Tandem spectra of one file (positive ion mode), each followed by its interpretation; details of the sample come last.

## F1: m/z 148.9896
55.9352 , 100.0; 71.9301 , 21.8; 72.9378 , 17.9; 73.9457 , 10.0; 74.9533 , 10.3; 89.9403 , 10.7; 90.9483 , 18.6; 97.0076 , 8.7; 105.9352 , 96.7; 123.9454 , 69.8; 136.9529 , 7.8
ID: Likely inorganic or metal-containing ion. Estimated probability 0.80. The spectrum may be mixed. Retention time: 2.0 min. CE 40.

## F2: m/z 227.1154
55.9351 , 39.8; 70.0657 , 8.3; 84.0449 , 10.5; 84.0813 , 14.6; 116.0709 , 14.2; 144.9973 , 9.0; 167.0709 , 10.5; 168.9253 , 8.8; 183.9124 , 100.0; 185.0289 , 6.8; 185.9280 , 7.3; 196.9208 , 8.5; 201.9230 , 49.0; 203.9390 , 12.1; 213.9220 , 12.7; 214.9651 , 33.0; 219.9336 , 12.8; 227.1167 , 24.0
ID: Ion formula C12H16N2NaO+; adduct and structure open. Another ion of the same compound would help confirm this. Much of the strong signal is not assigned to this ion. The spectrum may be mixed. Retention time: 2.0 min. CE 40.

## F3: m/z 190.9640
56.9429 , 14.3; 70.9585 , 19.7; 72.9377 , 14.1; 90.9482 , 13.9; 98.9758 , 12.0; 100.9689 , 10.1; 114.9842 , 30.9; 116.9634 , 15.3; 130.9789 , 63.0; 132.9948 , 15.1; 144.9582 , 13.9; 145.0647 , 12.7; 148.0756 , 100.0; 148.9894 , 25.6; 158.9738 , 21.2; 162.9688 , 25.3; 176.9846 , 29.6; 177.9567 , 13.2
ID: Likely inorganic or metal-containing ion. Estimated probability 0.80. The spectrum may be mixed. Retention time: 2.1 min. CE 40.

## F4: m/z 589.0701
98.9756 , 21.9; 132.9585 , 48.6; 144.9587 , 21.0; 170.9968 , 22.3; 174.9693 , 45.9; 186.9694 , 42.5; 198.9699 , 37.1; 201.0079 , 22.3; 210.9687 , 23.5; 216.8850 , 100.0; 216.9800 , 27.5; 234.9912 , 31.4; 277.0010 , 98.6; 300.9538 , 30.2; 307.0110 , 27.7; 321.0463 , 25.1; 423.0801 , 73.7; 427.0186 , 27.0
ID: Mass differences fit C6H10O5 to 427.0186. No formula scored well. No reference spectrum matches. Retention time: 2.1 min. CE 40.

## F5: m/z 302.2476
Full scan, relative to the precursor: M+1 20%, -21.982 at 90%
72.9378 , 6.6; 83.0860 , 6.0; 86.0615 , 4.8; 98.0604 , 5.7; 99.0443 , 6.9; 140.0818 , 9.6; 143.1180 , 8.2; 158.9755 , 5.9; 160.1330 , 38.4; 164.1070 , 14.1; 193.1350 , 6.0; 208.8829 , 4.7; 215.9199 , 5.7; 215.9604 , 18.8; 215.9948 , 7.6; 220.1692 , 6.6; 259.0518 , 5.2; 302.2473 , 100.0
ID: Tentative composition C20H32NO+. This scan alone may not settle the call. Retention time: 2.1 min. CE 40.

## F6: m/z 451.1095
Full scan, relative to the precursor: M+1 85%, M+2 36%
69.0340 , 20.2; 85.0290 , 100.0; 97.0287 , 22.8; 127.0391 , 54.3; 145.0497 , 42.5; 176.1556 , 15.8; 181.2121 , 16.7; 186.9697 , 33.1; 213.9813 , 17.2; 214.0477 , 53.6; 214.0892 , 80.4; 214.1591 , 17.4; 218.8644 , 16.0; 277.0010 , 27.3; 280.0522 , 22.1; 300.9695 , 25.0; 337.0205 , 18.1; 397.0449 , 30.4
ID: Low-mass fragments fit 127.0391 C6H7O3+, 97.0287 C5H5O2+, 85.0290 C4H5O2+, 69.0340 C4H5O+. No formula scored well. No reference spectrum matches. Retention time: 2.1 min. CE 40.

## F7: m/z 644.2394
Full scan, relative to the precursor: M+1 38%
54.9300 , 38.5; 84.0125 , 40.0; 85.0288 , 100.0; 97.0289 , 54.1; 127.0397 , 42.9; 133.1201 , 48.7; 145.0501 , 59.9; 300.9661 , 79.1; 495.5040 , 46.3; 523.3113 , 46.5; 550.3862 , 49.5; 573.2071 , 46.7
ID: Tentative composition C25H42NO18+. Retention time: 2.1 min. CE 40.

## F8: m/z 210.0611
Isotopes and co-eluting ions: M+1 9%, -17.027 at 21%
55.9351 , 22.9; 68.9979 , 9.4 "C3HO2+"; 72.9378 , 7.9; 105.9351 , 25.8; 111.0081 , 11.9 "C5H3O3+"; 129.0183 , 100.0 "C5H5O4+"; 130.9809 , 7.7; 139.0025 , 38.5; 144.9583 , 9.6; 147.0287 , 50.0 "C5H7O5+"; 149.9608 , 46.5; 157.0130 , 43.2 "C6H5O5+"; 162.9689 , 8.0; 166.0474 , 17.9; 167.9723 , 24.9; 175.0239 , 44.6 "C6H7O6+"; 183.9129 , 8.8; 193.0351 , 7.9 "C6H9O7+"
ID: Tentatively Citric acid, O=C(O)CC(O)(CC(=O)O)C(=O)O or a related isomer (C6H8O7, [M+NH4]+). Estimated probability 0.63. Retention time: 2.1 min. CE 40.
Ranked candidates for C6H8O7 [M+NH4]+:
- Citric acid, O=C(O)CC(O)(CC(=O)O)C(=O)O (0.26)
- none of these (0.74)

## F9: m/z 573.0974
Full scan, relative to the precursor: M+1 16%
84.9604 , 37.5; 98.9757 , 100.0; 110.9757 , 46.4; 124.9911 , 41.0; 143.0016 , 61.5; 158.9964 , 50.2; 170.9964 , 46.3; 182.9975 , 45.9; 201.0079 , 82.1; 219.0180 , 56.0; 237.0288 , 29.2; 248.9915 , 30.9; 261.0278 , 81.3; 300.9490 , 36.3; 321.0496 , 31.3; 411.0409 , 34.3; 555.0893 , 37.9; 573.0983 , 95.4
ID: Mass differences fit H2O to 555.0893, C12H20O10 to 248.9915. No formula scored well. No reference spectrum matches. Retention time: 2.2 min. CE 40.

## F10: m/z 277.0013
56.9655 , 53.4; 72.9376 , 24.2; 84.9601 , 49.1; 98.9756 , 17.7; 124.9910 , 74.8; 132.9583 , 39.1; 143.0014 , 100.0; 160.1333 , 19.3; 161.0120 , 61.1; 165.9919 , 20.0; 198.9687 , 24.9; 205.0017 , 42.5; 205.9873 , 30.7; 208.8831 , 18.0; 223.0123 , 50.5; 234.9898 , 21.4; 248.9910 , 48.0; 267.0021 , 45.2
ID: No formula scored well. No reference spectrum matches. The spectrum may be mixed. Retention time: 2.2 min. CE 40.

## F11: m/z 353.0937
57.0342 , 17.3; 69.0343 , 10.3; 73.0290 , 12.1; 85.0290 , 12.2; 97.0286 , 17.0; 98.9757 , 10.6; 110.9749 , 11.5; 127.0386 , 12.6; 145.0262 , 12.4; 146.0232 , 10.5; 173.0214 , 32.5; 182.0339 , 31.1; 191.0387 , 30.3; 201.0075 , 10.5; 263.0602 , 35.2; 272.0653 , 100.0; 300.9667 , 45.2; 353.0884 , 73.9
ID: Low-mass fragments fit 97.0286 C5H5O2+, 85.0290 C4H5O2+, 73.0290 C3H5O2+, 69.0343 C4H5O+, 57.0342 C3H5O+. No formula scored well. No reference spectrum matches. Retention time: 2.2 min. CE 40.

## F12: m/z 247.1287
55.0551 , 8.2 "C4H7+"; 55.9352 , 14.4; 56.9656 , 7.6; 70.0658 , 9.1 "C4H8N+"; 72.0814 , 100.0 "C4H10N+"; 72.9379 , 25.0; 84.0449 , 10.9 "C4H6NO+"; 84.9605 , 9.5; 86.0969 , 12.9 "C5H12N+"; 90.9480 , 11.3; 100.0761 , 69.4 "C5H10NO+"; 100.1126 , 8.8 "C6H14N+"; 121.1016 , 7.6 "C9H13+"; 130.0504 , 9.5 "C5H8NO3+"; 148.0605 , 28.4 "C5H10NO4+"; 208.8834 , 7.9; 215.9020 , 44.7; 228.9384 , 8.4
ID: Tentatively Val-Glu, CC(C)C(N)C(=O)NC(CCC(=O)O)C(=O)O or a related isomer (C10H18N2O5, [M+H]+). Estimated probability 0.58. The spectrum may be mixed. Retention time: 2.2 min. CE 40.
Ranked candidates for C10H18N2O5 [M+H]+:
- Val-Glu, CC(C)C(N)C(=O)NC(CCC(=O)O)C(=O)O (0.35)
- gamma-glutamylvaline, CC(C)C(NC(=O)CCC(N)C(=O)O)C(=O)O (0.13)
- none of these (0.52)

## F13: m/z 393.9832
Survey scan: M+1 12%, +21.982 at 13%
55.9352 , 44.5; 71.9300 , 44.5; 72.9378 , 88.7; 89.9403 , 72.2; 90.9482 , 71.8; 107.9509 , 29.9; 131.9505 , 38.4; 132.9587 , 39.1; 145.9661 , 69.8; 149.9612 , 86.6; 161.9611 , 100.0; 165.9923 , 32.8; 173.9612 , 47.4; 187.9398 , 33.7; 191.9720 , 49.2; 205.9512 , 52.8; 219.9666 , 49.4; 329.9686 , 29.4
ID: Likely inorganic or metal-containing ion. Estimated probability 0.80. Retention time: 2.3 min. CE 40.

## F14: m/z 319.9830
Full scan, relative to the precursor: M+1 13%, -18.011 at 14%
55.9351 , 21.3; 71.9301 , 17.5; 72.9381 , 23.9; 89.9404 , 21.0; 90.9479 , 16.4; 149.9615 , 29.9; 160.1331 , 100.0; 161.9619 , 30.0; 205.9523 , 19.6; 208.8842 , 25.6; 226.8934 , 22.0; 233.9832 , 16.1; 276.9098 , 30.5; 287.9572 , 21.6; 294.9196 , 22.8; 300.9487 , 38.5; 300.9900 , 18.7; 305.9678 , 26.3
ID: Likely inorganic or metal-containing ion. Estimated probability 0.80. Retention time: 2.3 min. CE 40.

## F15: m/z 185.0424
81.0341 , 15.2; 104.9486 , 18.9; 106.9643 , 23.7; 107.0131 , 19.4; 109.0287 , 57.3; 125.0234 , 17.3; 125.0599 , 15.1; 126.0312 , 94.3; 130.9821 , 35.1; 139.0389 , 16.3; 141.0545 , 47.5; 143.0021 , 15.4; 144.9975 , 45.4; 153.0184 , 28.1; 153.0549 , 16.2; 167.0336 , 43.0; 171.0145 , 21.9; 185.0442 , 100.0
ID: No formula scored well. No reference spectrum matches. The spectrum may be mixed. Retention time: 2.3 min. CE 40.

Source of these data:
Organism: Triticum aestivum
MS platform: Thermo Q Exactive HF-X Orbitrap
Material: grain
Method: positive polarity, C18
Strain: Zhengmai 7698
Extract: 80% methanol
Sample: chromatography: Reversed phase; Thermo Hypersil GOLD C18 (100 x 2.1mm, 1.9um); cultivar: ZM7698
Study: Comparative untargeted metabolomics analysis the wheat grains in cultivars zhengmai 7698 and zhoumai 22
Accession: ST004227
